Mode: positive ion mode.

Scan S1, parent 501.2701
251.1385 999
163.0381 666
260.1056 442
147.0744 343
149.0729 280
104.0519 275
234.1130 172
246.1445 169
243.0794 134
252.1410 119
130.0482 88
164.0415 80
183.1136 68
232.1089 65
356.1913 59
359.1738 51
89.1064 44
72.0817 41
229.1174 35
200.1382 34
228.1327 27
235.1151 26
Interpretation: Tentatively Caffeoyl putrescin, NCCCCNC(=O)C=Cc1ccc(O)c(O)c1 or a related isomer (C13H18N2O3, [2M+H]+). Another ion of the same compound would help confirm this. Confidence 0.56. RT = 0.8 min.
Assigned peaks: 72.0817 C4H10N+; 89.1064 C4H13N2+; 130.0482 C5H8NO3+; 147.0744 C5H11N2O3+; 163.0381 C9H7O3+; 232.1089 C17H14N+; 243.0794 C18H11O+; 251.1385 C13H19N2O3+; 260.1056 C18H14NO+; 359.1738 C23H23N2O2+ (loss of C3H14N2O4)

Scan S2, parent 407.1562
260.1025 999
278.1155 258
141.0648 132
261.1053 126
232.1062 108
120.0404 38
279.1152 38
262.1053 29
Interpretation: Tentative composition C18H23N4O7+. Class: Carboxylic acids and derivatives. Confidence 0.66. RT = 1.4 min.
Assigned peaks: 141.0648 C6H9N2O2+; 232.1062 C12H14N3O2+ (loss of C6H9NO5)

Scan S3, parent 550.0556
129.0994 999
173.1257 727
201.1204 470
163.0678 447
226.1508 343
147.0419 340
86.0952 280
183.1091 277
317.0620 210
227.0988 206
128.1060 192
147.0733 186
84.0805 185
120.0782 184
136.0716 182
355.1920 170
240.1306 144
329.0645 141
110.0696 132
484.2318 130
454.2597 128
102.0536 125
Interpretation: By mass alone: 102.0536 C4H8NO2+, 86.0952 C5H12N+, 84.0805 C5H10N+. Formula: undetermined. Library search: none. RT = 3.0 min

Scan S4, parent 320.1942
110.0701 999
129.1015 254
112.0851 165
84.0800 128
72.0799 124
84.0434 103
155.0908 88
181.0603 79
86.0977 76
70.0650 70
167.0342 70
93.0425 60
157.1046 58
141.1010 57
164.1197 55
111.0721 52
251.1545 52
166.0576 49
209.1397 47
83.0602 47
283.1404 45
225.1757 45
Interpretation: By mass alone: 84.0800 C5H10N+, 72.0799 C4H10N+, 70.0650 C4H8N+. Formula: undetermined. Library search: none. RT = 2.4 min

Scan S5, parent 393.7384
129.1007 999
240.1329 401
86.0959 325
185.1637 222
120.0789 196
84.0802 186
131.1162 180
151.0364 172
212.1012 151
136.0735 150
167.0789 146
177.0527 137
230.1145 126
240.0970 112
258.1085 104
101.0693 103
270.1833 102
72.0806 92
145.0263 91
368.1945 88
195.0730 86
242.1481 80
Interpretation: By mass alone: 101.0693 C4H9N2O+, 86.0959 C5H12N+, 84.0802 C5H10N+, 72.0806 C4H10N+. Formula: undetermined. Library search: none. RT = 2.7 min

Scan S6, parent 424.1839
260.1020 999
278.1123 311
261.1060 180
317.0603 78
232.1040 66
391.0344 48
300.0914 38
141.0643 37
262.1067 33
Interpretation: Candidate ion formulas, none certain: C16H31N3O8P+ (score 0.12, explains 85%). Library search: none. RT = 1.4 min

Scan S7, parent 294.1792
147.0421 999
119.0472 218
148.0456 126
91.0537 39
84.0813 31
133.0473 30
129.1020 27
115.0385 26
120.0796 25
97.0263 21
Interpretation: Candidate ion formulas, none certain: C15H24N3O3+ (score 0.43, explains 84%). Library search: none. RT = 2.8 min

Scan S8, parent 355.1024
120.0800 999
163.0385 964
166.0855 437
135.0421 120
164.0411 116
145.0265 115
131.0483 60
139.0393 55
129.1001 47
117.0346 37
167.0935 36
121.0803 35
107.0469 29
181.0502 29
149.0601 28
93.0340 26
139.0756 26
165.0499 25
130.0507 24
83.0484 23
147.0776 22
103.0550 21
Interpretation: Candidate ion formulas, none certain: C17H15N4O5+ (score 0.21, explains 94%). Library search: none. RT = 0.5 min

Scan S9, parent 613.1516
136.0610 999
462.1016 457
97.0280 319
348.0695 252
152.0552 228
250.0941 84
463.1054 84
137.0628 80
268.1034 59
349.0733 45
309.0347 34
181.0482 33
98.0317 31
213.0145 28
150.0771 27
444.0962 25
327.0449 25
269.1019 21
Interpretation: Likely formula C20H25N10O11P ([M+H]+, ion C20H26N10O11P+). Class: Purine nucleotides. Confidence 0.99. RT = 0.4 min.
Assigned peaks: 97.0280 C5H5O2+
Possible structures for C20H25N10O11P [M+H]+ (probability): Nc1nc2c(ncn2C2OC(CO)C(O)C2OP(=O)(O)OCC2OC(n3cnc4c(N)ncnc43)C(O)C2O)c(=O)[nH]1 (0.24); Nc1nc2c(ncn2C2OC(COP(=O)(O)OC3C(CO)OC(n4cnc5c(N)ncnc54)C3O)C(O)C2O)c(=O)[nH]1 (0.17); Nc1nc2c(ncn2C2OC(CO)C(OP(=O)(O)OCC3OC(n4cnc5c(N)ncnc54)C(O)C3O)C2O)c(=O)[nH]1 (0.07); Nc1nc2c(ncn2C2OC(COP(=O)(O)OCC3OC(n4cnc5c(N)ncnc54)C(O)C3O)C(O)C2O)c(=O)[nH]1 (0.03); none of these (0.49)

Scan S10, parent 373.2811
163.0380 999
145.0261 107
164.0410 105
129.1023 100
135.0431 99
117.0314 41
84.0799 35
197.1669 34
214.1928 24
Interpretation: Likely formula C18H36N4O4 ([M+H]+, ion C18H37N4O4+). A better scan would help confirm this. Confidence 0.89. RT = 2.3 min.
Assigned peaks: 135.0431 C8H7O2+; 163.0380 C9H7O3+

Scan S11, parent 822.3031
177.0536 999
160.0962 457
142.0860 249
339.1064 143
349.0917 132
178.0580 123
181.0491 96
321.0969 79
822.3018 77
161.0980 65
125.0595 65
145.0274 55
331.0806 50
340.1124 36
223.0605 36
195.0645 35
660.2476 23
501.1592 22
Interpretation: Tentative composition C35H52NO21+. Confidence 0.61. RT = 2.4 min.
Assigned peaks: 125.0595 C7H9O2+; 142.0860 C7H12NO2+; 145.0274 C9H5O2+; 160.0962 C7H14NO3+; 177.0536 C10H9O3+; 181.0491 C9H9O4+; 331.0806 C17H15O7+; 339.1064 C16H19O8+; 822.3018 C35H52NO21+ precursor

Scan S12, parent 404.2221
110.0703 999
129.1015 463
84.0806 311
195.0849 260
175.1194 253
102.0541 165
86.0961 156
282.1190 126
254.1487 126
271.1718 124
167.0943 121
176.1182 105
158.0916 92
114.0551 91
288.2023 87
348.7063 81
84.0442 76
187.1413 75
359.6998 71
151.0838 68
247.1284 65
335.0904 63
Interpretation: By mass alone: 114.0551 C5H8NO2+, 102.0541 C4H8NO2+, 86.0961 C5H12N+, 84.0806 C5H10N+, 84.0442 C4H6NO+. Formula: undetermined. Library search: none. RT = 2.4 min

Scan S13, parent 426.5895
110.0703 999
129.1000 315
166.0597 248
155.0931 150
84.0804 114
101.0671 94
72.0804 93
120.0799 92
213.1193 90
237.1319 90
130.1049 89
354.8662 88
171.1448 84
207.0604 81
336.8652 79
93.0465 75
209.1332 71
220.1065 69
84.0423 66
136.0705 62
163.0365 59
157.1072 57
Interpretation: By mass alone: 84.0804 C5H10N+, 72.0804 C4H10N+. Formula: undetermined. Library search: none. RT = 2.5 min

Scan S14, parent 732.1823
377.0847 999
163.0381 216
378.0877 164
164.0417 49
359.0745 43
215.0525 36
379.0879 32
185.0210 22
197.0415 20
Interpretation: Tentative composition C32H36NaO18+. The selected precursor is its M+1 isotope peak. Confidence 0.88. RT = 2.2 min

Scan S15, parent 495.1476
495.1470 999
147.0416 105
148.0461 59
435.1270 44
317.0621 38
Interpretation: Tentative composition C23H27O12+. Confidence 0.66. RT = 1.9 min.
Assigned peaks: 147.0416 C9H7O2+; 317.0621 C16H13O7+ (loss of C7H14O5); 435.1270 C21H23O10+ (loss of C2H4O2); 495.1470 C23H27O12+ precursor
Possible structures for C23H26O12 [M+H]+ (probability): CC(=O)OCC1OC(OC(=O)C=Cc2ccc(O)cc2)C(OC(C)=O)C(OC(C)=O)C1OC(C)=O (0.07); COC(=O)C=Cc1ccc(OC2OC(C(=O)OC)C(OC(C)=O)C(OC(C)=O)C2OC(C)=O)cc1 (0.03); none of these (0.90)

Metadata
Species: Solanum tuberosum
Acquired on: maXis
Preparation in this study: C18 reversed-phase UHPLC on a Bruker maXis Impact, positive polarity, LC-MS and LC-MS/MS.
Sample metadata: method: C18 RP-UHPLC, positive mode, maXis Impact
Study: Food potato 2018
